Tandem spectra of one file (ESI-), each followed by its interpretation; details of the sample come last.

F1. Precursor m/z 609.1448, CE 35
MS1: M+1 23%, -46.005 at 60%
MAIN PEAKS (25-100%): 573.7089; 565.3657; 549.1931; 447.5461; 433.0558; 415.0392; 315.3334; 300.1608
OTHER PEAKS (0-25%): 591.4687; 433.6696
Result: Best ion formula, uncertain: C27H29O16-. Some main peaks are unassigned, so the spectrum may be mixed. Observed at 2744 s.

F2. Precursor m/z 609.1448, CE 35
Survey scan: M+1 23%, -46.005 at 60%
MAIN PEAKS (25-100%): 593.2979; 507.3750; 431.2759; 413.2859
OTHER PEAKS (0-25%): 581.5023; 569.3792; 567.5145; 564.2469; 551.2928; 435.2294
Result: Best ion formula, uncertain: C27H29O16-. A better scan would help confirm this. Some main peaks are unassigned, so the spectrum may be mixed. Observed at 2744 s.

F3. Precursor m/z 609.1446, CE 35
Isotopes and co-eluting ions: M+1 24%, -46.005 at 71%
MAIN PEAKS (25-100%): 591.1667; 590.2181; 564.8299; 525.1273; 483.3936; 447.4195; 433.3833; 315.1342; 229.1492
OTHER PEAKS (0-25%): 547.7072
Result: Best ion formula, uncertain: C27H29O16-. A better scan would help confirm this. Some main peaks are unassigned, so the spectrum may be mixed. Observed at 2746 s.

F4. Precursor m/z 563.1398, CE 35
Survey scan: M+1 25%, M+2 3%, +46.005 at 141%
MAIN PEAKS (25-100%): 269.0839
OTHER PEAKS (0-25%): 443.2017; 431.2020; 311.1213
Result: Best ion formula, uncertain: C26H27O14-. A better scan would help confirm this. Observed at 2746 s.

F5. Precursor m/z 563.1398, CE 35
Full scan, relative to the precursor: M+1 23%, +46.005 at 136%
MAIN PEAKS (25-100%): 269.0520 [C8H13O10-]
OTHER PEAKS (0-25%): 443.2865; 431.1633; 311.0844
Result: Likely formula C26H28O14 ([M-H]-, ion C26H27O14-). Confidence 0.75. Observed at 2748 s.
Chance of each structure for C26H28O14 [M-H]-: Apiin, O=c1cc(-c2ccc(O)cc2)oc2cc(OC3OC(CO)C(O)C(O)C3OC3OCC(O)(CO)C3O)cc(O)c12 26%; O=c1cc(-c2ccc(O)cc2)oc2cc(OC3OC(CO)C(OC4OCC(O)(CO)C4O)C(O)C3O)cc(O)c12 5%; O=c1cc(-c2ccc(OC3OC(CO)C(OC4OC(CO)C(O)C4O)C(O)C3O)cc2)oc2cc(O)cc(O)c12 4%; O=c1cc(-c2ccc(O)cc2)oc2cc(OC3OC(CO)C(O)C(O)C3OC3OCC(O)C(O)C3O)cc(O)c12 3%; not listed 62%

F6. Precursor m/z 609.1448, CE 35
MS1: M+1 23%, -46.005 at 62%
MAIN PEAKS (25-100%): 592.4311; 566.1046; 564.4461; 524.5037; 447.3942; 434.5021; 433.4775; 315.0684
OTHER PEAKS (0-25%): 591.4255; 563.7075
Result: Best ion formula, uncertain: C27H29O16-. Some main peaks are unassigned, so the spectrum may be mixed. Observed at 2750 s.

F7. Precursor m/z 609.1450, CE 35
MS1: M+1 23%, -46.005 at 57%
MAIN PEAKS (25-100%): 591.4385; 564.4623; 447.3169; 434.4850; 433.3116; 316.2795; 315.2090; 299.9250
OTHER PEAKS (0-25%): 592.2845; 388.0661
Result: Best ion formula, uncertain: C27H29O16-. Some main peaks are unassigned, so the spectrum may be mixed. Observed at 2753 s.

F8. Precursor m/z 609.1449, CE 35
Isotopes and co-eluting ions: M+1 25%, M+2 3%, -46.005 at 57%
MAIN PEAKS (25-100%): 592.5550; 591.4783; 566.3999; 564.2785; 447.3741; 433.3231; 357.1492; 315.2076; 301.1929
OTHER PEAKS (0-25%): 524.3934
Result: Best ion formula, uncertain: C27H29O16-. Some main peaks are unassigned, so the spectrum may be mixed. Observed at 2755 s.

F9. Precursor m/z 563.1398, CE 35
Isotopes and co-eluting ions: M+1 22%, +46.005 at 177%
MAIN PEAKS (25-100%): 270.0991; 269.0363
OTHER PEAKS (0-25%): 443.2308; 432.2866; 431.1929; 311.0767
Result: Best ion formula, uncertain: C26H27O14-. A better scan would help confirm this. Some main peaks are unassigned, so the spectrum may be mixed. Observed at 2755 s.

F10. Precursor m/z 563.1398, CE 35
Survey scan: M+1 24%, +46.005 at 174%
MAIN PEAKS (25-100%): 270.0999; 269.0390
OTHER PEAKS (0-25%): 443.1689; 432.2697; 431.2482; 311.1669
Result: The ion is C26H27O14-. A better scan would help confirm this. Confidence 0.97. Observed at 2757 s.
Chance of each structure for C26H28O14 [M-H]-: Apiin, O=c1cc(-c2ccc(O)cc2)oc2cc(OC3OC(CO)C(O)C(O)C3OC3OCC(O)(CO)C3O)cc(O)c12 12%; O=c1cc(-c2ccc(O)cc2)oc2cc(OC3OC(CO)C(OC4OCC(O)(CO)C4O)C(O)C3O)cc(O)c12 3%; not listed 85%

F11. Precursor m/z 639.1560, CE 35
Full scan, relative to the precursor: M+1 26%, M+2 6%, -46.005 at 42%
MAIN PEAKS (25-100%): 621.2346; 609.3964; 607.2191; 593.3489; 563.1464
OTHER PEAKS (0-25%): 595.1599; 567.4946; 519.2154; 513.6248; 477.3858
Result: Best ion formula, uncertain: C28H31O17-. Some main peaks are unassigned, so the spectrum may be mixed. Observed at 2758 s.

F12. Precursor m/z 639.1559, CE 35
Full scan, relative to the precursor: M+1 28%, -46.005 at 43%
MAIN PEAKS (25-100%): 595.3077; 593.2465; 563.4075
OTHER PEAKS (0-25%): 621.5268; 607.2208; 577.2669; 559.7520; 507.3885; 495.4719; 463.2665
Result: Best ion formula, uncertain: C28H31O17-. Some main peaks are unassigned, so the spectrum may be mixed. Observed at 2759 s.

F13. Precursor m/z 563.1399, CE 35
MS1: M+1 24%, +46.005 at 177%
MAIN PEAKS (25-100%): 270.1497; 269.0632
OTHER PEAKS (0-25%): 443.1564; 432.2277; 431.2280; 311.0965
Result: The ion is C26H27O14-. A better scan would help confirm this. Observed at 2759 s.

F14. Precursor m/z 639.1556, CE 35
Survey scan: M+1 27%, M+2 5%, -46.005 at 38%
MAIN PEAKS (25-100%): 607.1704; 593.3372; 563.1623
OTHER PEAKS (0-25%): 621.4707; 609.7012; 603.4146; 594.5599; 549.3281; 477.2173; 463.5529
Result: Best ion formula, uncertain: C28H31O17-. Some main peaks are unassigned, so the spectrum may be mixed. Observed at 2761 s.

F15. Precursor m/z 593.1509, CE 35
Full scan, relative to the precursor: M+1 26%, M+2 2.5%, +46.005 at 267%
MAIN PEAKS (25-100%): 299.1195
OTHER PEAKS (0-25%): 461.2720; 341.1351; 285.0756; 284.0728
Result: Best ion formula, uncertain: C27H29O15-. A better scan would help confirm this. Some main peaks are unassigned, so the spectrum may be mixed. Observed at 2761 s.

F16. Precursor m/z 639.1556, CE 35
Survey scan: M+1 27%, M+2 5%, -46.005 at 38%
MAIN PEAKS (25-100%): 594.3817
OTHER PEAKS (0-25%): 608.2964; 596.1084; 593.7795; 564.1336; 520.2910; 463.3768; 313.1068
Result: Best ion formula, uncertain: C28H31O17-. Some main peaks are unassigned, so the spectrum may be mixed. Observed at 2762 s.

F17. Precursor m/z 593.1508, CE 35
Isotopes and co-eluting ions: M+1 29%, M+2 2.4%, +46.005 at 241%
MAIN PEAKS (25-100%): 299.0768 [C13H15O8-]
OTHER PEAKS (0-25%): 473.2937; 461.2817; 341.1774 [C21H25O4-]; 285.1460; 284.0585
Result: Best ion formula, uncertain: C27H29O15-. This ion alone may not settle the call. Confidence 0.82. Observed at 2763 s.

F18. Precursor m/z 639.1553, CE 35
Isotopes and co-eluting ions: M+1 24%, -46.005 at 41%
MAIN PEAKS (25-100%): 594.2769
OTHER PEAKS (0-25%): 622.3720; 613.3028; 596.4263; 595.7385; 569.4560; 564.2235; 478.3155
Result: Best ion formula, uncertain: C28H31O17-. Some main peaks are unassigned, so the spectrum may be mixed. Observed at 2763 s.

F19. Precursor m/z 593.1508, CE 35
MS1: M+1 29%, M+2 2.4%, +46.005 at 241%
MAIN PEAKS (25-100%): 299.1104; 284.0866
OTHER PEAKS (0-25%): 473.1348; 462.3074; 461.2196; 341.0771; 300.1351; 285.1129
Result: Best ion formula, uncertain: C27H29O15-. A better scan would help confirm this. Observed at 2764 s.

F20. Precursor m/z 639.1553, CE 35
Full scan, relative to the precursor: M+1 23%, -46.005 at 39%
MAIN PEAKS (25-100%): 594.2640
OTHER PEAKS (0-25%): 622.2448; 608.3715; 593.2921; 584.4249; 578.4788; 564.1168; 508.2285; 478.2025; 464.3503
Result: Best ion formula, uncertain: C28H31O17-. A better scan would help confirm this. Some main peaks are unassigned, so the spectrum may be mixed. Observed at 2766 s.

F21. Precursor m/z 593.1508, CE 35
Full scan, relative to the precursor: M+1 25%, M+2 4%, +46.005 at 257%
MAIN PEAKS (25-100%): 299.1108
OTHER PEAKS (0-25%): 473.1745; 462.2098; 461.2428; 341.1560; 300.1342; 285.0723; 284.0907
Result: Best ion formula, uncertain: C27H29O15-. A better scan would help confirm this. Observed at 2766 s.

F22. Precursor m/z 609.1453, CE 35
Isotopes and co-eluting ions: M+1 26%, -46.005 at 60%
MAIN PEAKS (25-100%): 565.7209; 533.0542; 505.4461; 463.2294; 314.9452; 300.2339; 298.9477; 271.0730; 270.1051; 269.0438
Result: Best ion formula, uncertain: C27H29O16-. A better scan would help confirm this. Some main peaks are unassigned, so the spectrum may be mixed. Observed at 2768 s.

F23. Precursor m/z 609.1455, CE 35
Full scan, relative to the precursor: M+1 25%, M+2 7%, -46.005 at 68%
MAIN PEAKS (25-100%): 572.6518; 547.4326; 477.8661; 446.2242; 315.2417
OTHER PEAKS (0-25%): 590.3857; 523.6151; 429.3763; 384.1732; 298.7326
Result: Best ion formula, uncertain: C27H29O16-. Some main peaks are unassigned, so the spectrum may be mixed. Observed at 2770 s.

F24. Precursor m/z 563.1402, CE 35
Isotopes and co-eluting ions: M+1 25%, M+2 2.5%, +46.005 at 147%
MAIN PEAKS (25-100%): 269.0306 [C11H9O8-]
OTHER PEAKS (0-25%): 443.1784; 431.2717; 311.0617
Result: Best ion formula, uncertain: C26H27O14-. Confidence 0.63. Observed at 2771 s.

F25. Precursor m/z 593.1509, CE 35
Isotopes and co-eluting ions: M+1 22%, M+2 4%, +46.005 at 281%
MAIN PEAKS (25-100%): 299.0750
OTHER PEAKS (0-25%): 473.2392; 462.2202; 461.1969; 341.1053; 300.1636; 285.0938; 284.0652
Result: Best ion formula, uncertain: C27H29O15-. A better scan would help confirm this. Observed at 2771 s.

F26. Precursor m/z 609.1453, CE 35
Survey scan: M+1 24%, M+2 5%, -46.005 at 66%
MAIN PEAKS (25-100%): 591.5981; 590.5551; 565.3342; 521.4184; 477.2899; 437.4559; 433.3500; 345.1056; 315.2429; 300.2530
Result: Best ion formula, uncertain: C27H29O16-. Some main peaks are unassigned, so the spectrum may be mixed. Observed at 2772 s.

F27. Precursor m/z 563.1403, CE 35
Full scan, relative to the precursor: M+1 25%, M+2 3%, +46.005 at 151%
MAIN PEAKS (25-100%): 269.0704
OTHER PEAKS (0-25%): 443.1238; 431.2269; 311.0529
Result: The ion is C26H27O14-. A better scan would help confirm this. Some main peaks are unassigned, so the spectrum may be mixed. Observed at 2772 s.

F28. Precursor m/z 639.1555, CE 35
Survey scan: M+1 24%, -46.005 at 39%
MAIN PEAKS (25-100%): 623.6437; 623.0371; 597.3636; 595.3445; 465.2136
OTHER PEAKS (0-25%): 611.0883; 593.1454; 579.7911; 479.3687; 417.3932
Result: Best ion formula, uncertain: C28H31O17-. Some main peaks are unassigned, so the spectrum may be mixed. Observed at 2773 s.

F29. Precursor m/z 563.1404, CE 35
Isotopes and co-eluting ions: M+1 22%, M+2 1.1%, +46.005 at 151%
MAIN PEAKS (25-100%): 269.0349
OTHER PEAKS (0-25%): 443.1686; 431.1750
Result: Best ion formula, uncertain: C26H27O14-. This ion alone may not settle the call. Some main peaks are unassigned, so the spectrum may be mixed. Observed at 2774 s.

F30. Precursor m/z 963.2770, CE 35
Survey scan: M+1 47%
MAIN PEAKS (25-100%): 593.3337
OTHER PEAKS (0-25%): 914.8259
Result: Best ion formula, uncertain: C44H51O24-. Observed at 2776 s.

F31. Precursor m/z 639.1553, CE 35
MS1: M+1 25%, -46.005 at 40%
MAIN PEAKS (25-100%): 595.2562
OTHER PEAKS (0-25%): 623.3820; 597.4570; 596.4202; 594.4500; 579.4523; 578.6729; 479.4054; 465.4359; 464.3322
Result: Best ion formula, uncertain: C28H31O17-. Some main peaks are unassigned, so the spectrum may be mixed. Observed at 2776 s.

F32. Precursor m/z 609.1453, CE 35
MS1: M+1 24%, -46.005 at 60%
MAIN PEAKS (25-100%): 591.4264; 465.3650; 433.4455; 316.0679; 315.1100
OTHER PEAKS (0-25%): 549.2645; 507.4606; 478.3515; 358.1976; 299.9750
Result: Best ion formula, uncertain: C27H29O16-. Some main peaks are unassigned, so the spectrum may be mixed. Observed at 2777 s.

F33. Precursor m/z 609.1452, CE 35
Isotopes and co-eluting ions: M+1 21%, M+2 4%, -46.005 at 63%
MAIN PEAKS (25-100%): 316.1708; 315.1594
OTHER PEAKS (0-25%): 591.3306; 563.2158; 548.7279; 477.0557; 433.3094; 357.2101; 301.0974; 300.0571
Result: Best ion formula, uncertain: C27H29O16-. A better scan would help confirm this. Observed at 2778 s.

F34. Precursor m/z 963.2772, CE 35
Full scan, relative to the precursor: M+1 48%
MAIN PEAKS (25-100%): 593.2268 [C29H37O13-]
OTHER PEAKS (0-25%): 919.5282; 918.8100; 787.4186; 299.2077; 284.0033
Result: Best ion formula, uncertain: C44H51O24-. Confidence 0.57. Observed at 2779 s.

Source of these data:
Listed for the study as a whole: Petroselinum crispum, blank sample
MS platform: LTQ-FT (Thermo Fisher Scientific)
This injection: tissue: shoot; organism: Petroselinum crispum; treatment: cultivation shelf grown, 34S labeled
Data set: LC-MS analysis of parsley
Accession: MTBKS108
